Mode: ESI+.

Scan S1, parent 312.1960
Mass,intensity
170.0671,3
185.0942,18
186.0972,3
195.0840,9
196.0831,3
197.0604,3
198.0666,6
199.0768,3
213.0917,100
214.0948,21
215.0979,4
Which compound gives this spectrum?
Ion formula probably C20H26NO2+. This scan alone may not settle the call. Confidence 0.83. Retention 3.9 min.
Peak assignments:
213.0917 C14H13O2+

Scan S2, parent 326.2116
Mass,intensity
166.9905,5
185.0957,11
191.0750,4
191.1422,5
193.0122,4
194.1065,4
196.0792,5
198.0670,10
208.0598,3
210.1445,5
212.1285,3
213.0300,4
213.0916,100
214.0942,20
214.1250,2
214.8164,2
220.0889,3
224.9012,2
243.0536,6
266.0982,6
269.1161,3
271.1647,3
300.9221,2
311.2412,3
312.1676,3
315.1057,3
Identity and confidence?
Ion formula probably C21H28NO2+. This scan alone may not settle the call. Confidence 0.84. Retention 4.0 min.
Peak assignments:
185.0957 C13H13O+
191.1422 C13H19O+
213.0916 C14H13O2+

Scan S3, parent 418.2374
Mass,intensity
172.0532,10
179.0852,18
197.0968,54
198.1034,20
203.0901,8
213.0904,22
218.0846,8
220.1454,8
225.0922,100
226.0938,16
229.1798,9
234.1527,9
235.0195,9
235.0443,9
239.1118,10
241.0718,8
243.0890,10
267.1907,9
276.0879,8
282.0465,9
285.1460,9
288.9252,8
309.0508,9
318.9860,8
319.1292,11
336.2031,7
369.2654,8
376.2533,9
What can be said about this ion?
Ion formula probably C27H32NO3+. Retention 4.4 min.

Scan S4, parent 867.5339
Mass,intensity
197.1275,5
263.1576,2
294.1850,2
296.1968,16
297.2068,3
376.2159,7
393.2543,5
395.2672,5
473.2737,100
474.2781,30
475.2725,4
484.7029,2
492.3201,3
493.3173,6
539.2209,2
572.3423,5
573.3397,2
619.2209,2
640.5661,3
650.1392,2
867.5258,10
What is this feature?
Ion C45H71N8O9+, likely [M+H]+ of C45H70N8O9; structure open. Confidence 0.76. Retention 4.4 min.
Peak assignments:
197.1275 C10H17N2O2+
296.1968 C15H26N3O3+
376.2159 C10H30N7O8+
393.2543 C25H33N2O2+
867.5258 C45H71N8O9+ (precursor)

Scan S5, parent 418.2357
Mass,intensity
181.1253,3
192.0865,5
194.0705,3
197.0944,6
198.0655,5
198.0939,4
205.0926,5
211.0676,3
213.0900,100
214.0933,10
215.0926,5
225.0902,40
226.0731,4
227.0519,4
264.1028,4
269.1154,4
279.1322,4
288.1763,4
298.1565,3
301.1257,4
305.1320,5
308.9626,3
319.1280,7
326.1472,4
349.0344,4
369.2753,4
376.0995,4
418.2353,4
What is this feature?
The ion is C27H32NO3+. This scan alone may not settle the call. Confidence 0.92. Retention 4.4 min.
Peak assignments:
213.0900 C14H13O2+
225.0902 C15H13O2+
305.1320 C24H17+
418.2353 C27H32NO3+ (precursor)

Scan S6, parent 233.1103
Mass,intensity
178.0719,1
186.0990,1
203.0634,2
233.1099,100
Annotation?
Ion formula probably C13H17N2S+. Retention 4.5 min.

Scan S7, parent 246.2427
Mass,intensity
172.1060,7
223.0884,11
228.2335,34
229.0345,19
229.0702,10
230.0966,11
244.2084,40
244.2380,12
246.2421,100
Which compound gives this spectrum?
Ion formula probably C14H32NO2+. This scan alone may not settle the call. Retention 4.6 min.

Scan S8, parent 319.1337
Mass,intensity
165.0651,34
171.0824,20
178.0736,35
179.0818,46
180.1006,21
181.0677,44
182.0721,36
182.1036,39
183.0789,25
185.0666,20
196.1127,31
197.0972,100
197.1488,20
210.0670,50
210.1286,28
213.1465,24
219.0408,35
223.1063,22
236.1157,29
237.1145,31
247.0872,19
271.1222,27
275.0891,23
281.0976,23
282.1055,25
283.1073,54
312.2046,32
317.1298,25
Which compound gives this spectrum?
Ion formula probably C21H19O3+. This scan alone may not settle the call. Retention 4.7 min.

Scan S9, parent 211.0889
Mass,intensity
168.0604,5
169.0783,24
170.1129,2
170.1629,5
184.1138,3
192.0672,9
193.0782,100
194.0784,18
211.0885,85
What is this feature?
Ranked ion formulas (unconfirmed): C12H16ClO+ (50% of fragment height). Neutral losses: H2O to 193.0782, C2H2O to 169.0783. Retention 4.8 min.

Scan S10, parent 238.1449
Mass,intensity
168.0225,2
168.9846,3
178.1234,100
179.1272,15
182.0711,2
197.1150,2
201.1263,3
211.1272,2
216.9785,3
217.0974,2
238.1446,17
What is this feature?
Ion C13H20NO3+, likely [M+H]+ of C13H19NO3; structure open. This scan alone may not settle the call. Confidence 0.79. Retention 4.9 min.
Peak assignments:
178.1234 C11H16NO+
238.1446 C13H20NO3+ (precursor)

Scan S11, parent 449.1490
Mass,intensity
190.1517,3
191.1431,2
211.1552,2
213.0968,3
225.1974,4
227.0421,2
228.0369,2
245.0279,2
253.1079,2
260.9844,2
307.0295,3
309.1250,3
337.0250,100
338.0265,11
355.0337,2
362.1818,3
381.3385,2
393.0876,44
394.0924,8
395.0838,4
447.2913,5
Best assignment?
Ranked ion formulas (unconfirmed): C20H25N4O6S+ (61% of fragment height). Neutral losses: C4H8 to 393.0876. Retention 5.1 min.

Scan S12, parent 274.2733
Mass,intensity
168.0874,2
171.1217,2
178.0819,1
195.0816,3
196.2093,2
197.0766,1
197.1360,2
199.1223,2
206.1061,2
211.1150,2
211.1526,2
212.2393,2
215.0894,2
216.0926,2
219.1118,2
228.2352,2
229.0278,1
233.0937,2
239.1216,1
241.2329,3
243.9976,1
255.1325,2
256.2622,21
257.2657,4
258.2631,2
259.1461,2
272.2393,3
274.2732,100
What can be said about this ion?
Ion formula probably C16H36NO2+. Retention 5.3 min.

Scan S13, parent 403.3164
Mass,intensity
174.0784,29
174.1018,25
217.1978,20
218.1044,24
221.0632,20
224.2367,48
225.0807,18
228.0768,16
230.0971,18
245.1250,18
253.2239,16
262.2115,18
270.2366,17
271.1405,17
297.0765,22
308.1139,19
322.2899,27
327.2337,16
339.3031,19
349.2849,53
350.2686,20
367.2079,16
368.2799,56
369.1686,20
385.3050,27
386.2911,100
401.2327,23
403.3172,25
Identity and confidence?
Ion formula probably C21H43N2O5+. Retention 5.6 min.

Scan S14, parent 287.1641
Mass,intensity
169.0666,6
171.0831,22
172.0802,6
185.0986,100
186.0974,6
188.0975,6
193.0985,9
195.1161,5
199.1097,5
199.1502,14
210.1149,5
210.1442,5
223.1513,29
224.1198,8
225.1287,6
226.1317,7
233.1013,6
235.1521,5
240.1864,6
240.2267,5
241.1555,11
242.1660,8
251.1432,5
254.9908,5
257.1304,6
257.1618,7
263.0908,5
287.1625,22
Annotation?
Ion formula probably C18H23O3+. Much of the strong signal is not assigned to this ion. Retention 5.7 min.

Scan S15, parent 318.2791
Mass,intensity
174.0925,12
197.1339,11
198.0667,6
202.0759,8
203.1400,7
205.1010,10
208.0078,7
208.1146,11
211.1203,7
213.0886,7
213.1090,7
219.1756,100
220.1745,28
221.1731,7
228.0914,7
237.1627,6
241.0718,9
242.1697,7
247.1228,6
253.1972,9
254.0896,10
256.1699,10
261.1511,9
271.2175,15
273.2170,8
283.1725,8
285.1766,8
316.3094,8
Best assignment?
Ion formula probably C21H36NO+. Retention 5.7 min.

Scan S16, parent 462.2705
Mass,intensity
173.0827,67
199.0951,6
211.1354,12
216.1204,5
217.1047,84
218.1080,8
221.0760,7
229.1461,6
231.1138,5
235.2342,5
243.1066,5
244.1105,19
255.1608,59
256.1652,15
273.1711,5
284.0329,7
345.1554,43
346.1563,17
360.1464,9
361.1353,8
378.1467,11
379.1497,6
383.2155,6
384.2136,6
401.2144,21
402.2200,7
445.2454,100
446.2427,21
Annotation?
Neutral losses: NH3 to 445.2454. Retention 5.8 min.

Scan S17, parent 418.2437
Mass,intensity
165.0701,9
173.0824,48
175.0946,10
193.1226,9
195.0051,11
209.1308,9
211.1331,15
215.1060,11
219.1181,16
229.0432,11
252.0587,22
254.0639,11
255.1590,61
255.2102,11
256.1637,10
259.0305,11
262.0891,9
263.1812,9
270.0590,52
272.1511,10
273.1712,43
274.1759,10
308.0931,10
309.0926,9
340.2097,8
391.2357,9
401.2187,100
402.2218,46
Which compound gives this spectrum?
The ion is C20H36NO8+. This scan alone may not settle the call. Retention 5.9 min.

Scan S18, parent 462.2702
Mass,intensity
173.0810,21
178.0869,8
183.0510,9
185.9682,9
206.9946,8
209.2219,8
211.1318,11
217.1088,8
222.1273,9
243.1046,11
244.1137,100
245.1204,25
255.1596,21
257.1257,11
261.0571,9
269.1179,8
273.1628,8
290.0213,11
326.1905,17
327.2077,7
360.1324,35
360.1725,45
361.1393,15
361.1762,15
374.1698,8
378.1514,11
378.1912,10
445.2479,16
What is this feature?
The ion is C22H40NO9+. This scan alone may not settle the call. Retention 5.9 min.

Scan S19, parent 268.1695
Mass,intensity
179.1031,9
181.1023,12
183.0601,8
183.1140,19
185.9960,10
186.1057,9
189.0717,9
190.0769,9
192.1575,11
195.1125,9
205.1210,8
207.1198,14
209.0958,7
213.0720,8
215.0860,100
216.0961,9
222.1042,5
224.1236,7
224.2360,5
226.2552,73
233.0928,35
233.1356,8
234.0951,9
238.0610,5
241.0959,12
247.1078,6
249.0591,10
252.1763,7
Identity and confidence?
Ion formula probably C18H22NO+. The call may need more than this one scan. Much of the strong signal is not assigned to this ion. Retention 5.9 min.

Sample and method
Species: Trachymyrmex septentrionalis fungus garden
Instrument: maXis
Sample: extract: dichloromethane/methanol; method: C18 reversed phase, ESI, maXis Q-TOF; material: fungus garden
Title: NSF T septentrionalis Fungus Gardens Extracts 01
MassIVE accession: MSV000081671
